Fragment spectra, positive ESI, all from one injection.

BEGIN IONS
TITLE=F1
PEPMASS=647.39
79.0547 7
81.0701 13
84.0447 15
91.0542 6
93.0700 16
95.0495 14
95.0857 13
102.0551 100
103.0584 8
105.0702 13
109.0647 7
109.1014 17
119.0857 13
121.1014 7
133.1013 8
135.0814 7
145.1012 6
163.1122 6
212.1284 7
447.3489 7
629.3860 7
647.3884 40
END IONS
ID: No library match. No formula scored well. By mass alone: 145.1012 C11H13+, 135.0814 C9H11O+, 133.1013 C10H13+, 121.1014 C9H13+, 119.0857 C9H11+, 109.1014 C8H13+, 105.0702 C8H9+, 102.0551 C4H8NO2+, 95.0857 C7H11+, 95.0495 C6H7O+, 93.0700 C7H9+, 91.0542 C7H7+, 84.0447 C4H6NO+, 81.0701 C6H9+, 79.0547 C6H7+. Observed at 9.8 min.

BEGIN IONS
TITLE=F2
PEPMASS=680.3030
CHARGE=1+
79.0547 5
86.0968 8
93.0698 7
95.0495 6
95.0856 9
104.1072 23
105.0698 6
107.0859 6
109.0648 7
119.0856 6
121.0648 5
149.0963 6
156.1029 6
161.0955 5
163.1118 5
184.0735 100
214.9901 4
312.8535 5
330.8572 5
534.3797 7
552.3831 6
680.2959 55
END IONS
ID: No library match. No formula scored well. By mass alone: 156.1029 C8H14NO2+, 119.0856 C9H11+, 107.0859 C8H11+, 105.0698 C8H9+, 104.1072 C5H14NO+, 95.0856 C7H11+, 95.0495 C6H7O+, 93.0698 C7H9+, 86.0968 C5H12N+. Observed at 9.9 min.

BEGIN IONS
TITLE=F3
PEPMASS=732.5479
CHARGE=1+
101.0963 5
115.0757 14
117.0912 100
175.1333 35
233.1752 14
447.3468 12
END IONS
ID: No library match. No formula scored well. Observed at 9.9 min.

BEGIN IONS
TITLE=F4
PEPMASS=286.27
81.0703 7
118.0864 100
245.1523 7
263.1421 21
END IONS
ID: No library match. No formula scored well. By mass alone: 81.0703 C6H9+. Observed at 9.9 min.

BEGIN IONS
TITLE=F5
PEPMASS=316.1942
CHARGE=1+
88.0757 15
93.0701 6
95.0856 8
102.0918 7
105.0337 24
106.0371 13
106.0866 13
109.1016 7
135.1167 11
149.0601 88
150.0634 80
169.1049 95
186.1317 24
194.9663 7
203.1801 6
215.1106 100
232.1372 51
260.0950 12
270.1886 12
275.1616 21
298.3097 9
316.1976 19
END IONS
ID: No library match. No formula scored well. By mass alone: 135.1167 C10H15+, 109.1016 C8H13+, 106.0866 C4H12NO2+, 102.0918 C5H12NO+, 95.0856 C7H11+, 93.0701 C7H9+, 88.0757 C4H10NO+. Observed at 9.9 min.

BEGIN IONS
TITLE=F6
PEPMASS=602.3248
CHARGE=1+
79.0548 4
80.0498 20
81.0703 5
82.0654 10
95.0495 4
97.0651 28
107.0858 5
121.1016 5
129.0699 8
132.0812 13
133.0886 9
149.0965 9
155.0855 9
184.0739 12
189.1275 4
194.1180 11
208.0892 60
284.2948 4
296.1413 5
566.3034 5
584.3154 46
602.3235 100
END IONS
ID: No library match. No formula scored well. By mass alone: 155.0855 C12H11+, 132.0812 C9H10N+, 129.0699 C10H9+, 121.1016 C9H13+, 107.0858 C8H11+, 97.0651 C6H9O+, 95.0495 C6H7O+, 82.0654 C5H8N+, 81.0703 C6H9+, 80.0498 C5H6N+, 79.0548 C6H7+. Observed at 9.9 min.

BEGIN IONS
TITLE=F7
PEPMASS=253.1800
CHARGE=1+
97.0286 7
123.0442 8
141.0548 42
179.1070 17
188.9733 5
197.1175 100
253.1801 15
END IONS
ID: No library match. No formula scored well. Observed at 9.9 min.

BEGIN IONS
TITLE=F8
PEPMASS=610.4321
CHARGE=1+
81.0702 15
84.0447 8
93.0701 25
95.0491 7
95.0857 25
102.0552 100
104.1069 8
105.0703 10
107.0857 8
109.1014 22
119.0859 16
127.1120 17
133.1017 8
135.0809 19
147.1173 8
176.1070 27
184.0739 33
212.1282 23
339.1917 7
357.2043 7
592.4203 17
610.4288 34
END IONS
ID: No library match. No formula scored well. By mass alone: 147.1173 C11H15+, 135.0809 C9H11O+, 133.1017 C10H13+, 119.0859 C9H11+, 109.1014 C8H13+, 107.0857 C8H11+, 105.0703 C8H9+, 104.1069 C5H14NO+, 102.0552 C4H8NO2+, 95.0857 C7H11+, 93.0701 C7H9+, 84.0447 C4H6NO+, 81.0702 C6H9+. Observed at 9.9 min.

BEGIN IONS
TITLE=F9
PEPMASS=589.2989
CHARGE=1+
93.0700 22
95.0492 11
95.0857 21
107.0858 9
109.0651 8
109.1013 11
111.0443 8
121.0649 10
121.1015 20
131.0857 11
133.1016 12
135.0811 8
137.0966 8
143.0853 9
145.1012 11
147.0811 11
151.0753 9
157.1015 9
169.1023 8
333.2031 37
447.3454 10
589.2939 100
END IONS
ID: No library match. No formula scored well. By mass alone: 169.1023 C13H13+, 157.1015 C12H13+, 145.1012 C11H13+, 143.0853 C11H11+, 137.0966 C9H13O+, 135.0811 C9H11O+, 133.1016 C10H13+, 131.0857 C10H11+, 121.1015 C9H13+, 109.1013 C8H13+, 109.0651 C7H9O+, 107.0858 C8H11+, 95.0857 C7H11+, 93.0700 C7H9+. Observed at 10.0 min.

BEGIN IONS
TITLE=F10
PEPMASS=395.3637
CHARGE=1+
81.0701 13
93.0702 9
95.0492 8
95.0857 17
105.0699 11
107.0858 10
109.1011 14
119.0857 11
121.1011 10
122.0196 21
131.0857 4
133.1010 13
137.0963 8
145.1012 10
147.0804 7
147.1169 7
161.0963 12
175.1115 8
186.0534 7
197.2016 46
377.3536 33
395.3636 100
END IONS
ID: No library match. No formula scored well. By mass alone: 147.1169 C11H15+, 145.1012 C11H13+, 133.1010 C10H13+, 131.0857 C10H11+, 121.1011 C9H13+, 119.0857 C9H11+, 109.1011 C8H13+, 107.0858 C8H11+, 105.0699 C8H9+, 95.0857 C7H11+, 93.0702 C7H9+, 81.0701 C6H9+. Observed at 10.0 min.

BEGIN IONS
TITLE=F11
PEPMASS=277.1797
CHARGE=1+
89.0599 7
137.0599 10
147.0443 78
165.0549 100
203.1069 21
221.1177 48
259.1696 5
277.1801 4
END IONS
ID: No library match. No formula scored well. By mass alone: 89.0599 C4H9O2+. Observed at 10.0 min.

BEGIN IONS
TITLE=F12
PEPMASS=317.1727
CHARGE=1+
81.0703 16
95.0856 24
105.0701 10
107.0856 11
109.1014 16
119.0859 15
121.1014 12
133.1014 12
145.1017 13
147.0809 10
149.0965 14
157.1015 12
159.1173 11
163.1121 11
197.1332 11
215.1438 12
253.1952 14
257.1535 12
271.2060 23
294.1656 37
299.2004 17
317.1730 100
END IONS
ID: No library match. No formula scored well. By mass alone: 159.1173 C12H15+, 149.0965 C10H13O+, 145.1017 C11H13+, 133.1014 C10H13+, 121.1014 C9H13+, 119.0859 C9H11+, 109.1014 C8H13+, 107.0856 C8H11+, 105.0701 C8H9+, 95.0856 C7H11+, 81.0703 C6H9+. Observed at 10.0 min.

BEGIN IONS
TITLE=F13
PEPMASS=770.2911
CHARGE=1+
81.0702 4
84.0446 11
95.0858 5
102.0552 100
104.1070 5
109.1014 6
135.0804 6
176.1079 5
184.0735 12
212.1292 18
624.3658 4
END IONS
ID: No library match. No formula scored well. By mass alone: 109.1014 C8H13+, 104.1070 C5H14NO+, 102.0552 C4H8NO2+, 95.0858 C7H11+, 84.0446 C4H6NO+. Observed at 10.0 min.

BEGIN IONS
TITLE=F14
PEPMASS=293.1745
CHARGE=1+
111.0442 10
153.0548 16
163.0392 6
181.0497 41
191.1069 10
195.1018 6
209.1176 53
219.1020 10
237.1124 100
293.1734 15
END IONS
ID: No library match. No formula scored well. Observed at 10.1 min.

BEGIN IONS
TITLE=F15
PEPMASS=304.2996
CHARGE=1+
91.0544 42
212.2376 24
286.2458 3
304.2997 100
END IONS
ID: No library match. No formula scored well. By mass alone: 91.0544 C7H7+. Observed at 10.1 min.

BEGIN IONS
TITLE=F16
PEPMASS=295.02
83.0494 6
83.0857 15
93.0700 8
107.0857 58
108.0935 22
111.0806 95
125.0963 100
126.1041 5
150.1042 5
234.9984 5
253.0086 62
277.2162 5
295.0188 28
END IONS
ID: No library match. No formula scored well. By mass alone: 93.0700 C7H9+, 83.0857 C6H11+. Observed at 10.1 min.

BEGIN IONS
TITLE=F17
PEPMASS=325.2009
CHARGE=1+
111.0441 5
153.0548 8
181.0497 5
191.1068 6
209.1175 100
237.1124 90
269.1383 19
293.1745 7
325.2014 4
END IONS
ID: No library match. No formula scored well. Observed at 10.1 min.

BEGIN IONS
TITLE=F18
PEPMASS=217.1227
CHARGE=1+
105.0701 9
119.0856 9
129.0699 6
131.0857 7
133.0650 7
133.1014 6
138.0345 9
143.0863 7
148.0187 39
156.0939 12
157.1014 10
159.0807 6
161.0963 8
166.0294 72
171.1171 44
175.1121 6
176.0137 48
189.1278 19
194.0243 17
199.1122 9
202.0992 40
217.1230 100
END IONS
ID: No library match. No formula scored well. By mass alone: 171.1171 C13H15+, 157.1014 C12H13+, 143.0863 C11H11+, 133.1014 C10H13+, 131.0857 C10H11+, 129.0699 C10H9+, 119.0856 C9H11+, 105.0701 C8H9+. Observed at 10.1 min.

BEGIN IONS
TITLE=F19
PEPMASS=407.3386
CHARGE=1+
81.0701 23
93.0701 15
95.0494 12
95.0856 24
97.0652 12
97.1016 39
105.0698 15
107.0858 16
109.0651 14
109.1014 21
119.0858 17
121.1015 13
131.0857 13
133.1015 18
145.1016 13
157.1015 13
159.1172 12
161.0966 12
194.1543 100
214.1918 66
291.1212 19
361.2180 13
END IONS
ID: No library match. No formula scored well. By mass alone: 159.1172 C12H15+, 157.1015 C12H13+, 145.1016 C11H13+, 133.1015 C10H13+, 131.0857 C10H11+, 121.1015 C9H13+, 119.0858 C9H11+, 109.1014 C8H13+, 107.0858 C8H11+, 105.0698 C8H9+, 97.1016 C7H13+, 97.0652 C6H9O+, 95.0856 C7H11+, 93.0701 C7H9+, 81.0701 C6H9+. Observed at 10.2 min.

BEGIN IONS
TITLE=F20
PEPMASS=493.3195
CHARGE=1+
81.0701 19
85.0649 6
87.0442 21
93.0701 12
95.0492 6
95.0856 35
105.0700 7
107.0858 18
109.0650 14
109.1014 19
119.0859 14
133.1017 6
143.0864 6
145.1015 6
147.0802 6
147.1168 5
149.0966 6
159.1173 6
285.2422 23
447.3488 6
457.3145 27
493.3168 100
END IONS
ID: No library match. No formula scored well. By mass alone: 159.1173 C12H15+, 149.0966 C10H13O+, 147.1168 C11H15+, 145.1015 C11H13+, 143.0864 C11H11+, 133.1017 C10H13+, 119.0859 C9H11+, 109.1014 C8H13+, 107.0858 C8H11+, 105.0700 C8H9+, 95.0856 C7H11+, 93.0701 C7H9+, 87.0442 C4H7O2+, 81.0701 C6H9+. Observed at 10.2 min.

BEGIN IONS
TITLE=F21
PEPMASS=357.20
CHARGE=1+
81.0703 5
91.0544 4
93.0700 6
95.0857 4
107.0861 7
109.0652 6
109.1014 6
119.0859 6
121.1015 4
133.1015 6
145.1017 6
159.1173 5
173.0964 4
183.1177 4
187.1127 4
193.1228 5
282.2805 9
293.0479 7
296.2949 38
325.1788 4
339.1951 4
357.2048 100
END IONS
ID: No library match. No formula scored well. By mass alone: 159.1173 C12H15+, 145.1017 C11H13+, 133.1015 C10H13+, 121.1015 C9H13+, 119.0859 C9H11+, 109.1014 C8H13+, 109.0652 C7H9O+, 107.0861 C8H11+, 95.0857 C7H11+, 93.0700 C7H9+, 91.0544 C7H7+, 81.0703 C6H9+. Observed at 10.2 min.

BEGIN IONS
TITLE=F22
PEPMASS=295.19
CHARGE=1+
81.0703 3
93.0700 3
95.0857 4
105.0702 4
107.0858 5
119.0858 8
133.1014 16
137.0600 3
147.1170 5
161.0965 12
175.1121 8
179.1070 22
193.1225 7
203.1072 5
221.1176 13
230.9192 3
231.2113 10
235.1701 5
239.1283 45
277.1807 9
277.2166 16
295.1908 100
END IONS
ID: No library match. No formula scored well. By mass alone: 147.1170 C11H15+, 133.1014 C10H13+, 119.0858 C9H11+, 107.0858 C8H11+, 105.0702 C8H9+, 95.0857 C7H11+, 93.0700 C7H9+, 81.0703 C6H9+. Observed at 10.2 min.

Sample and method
Species named by the depositors: Pseudonitzschia
Mass spectrometer: Q-Exactive
Study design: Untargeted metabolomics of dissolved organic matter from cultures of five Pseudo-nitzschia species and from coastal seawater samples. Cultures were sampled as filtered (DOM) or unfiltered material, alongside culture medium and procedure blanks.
Material: coastal seawater dissolved organic matter
Setting: coastal seawater site
Extract: unfiltered
Project: Pseudonitzschia Metabolomes
Accession: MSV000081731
